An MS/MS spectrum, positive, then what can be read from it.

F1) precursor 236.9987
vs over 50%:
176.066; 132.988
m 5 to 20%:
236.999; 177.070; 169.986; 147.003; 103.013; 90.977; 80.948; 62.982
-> Tentative composition C9H10KO3S+. Another ion of the same compound would help confirm this. Much of the strong signal is not assigned to this ion. Retention time: 21 s.

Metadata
Source: Homo sapiens
Instrument: Q Exactive
Material: serum
Study: U19 T1000 Serum Untargeted Metabolomics
